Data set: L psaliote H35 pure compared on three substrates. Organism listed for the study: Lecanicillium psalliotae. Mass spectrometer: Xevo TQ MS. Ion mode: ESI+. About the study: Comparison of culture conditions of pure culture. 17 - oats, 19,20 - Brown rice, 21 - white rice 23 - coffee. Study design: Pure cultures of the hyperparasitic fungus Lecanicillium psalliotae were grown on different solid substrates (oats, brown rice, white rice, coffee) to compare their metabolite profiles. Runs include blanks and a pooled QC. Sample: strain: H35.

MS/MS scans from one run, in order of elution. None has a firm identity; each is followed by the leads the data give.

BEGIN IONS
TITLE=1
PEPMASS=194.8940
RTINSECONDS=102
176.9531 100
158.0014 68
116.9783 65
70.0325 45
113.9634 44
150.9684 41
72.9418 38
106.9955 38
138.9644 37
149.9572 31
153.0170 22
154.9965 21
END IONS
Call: Likely inorganic or metal-containing ion. (p = 0.65)

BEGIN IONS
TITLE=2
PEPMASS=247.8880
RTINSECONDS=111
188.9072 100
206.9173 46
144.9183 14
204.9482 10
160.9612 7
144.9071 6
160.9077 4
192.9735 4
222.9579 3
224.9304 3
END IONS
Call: Likely inorganic or metal-containing ion. (p = 0.80)

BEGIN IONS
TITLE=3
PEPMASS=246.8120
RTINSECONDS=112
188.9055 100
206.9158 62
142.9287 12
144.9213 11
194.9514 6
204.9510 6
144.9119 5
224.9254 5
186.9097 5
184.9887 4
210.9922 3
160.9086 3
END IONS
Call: Likely inorganic or metal-containing ion. (p = 0.80)

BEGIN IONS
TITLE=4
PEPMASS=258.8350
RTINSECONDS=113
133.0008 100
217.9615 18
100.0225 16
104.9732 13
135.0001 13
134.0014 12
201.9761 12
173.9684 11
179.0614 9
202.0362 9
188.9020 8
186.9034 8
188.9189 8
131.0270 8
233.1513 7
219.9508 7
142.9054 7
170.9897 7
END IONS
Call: No confident match or formula.

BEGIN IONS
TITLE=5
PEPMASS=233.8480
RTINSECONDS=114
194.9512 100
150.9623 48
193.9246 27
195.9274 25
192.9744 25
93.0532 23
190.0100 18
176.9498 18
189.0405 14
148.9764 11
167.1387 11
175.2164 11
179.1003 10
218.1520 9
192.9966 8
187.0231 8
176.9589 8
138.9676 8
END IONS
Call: Likely inorganic or metal-containing ion. (p = 0.65)

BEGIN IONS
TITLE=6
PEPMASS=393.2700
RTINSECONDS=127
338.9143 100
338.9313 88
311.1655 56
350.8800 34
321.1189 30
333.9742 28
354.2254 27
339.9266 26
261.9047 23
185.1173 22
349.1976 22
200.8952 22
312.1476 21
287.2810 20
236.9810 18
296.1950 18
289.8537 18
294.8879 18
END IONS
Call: No confident match or formula.

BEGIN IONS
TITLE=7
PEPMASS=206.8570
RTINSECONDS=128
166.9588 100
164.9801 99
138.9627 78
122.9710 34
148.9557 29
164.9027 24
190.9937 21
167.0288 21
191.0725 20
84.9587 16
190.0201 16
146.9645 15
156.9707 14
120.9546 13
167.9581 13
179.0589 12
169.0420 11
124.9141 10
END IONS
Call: Likely inorganic or metal-containing ion. (p = 0.65)

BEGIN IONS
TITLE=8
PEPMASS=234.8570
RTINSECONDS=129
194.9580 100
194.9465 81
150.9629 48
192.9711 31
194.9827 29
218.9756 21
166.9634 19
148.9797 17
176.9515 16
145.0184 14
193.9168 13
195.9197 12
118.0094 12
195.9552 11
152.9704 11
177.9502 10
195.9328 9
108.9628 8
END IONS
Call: Likely inorganic or metal-containing ion. (p = 0.65)
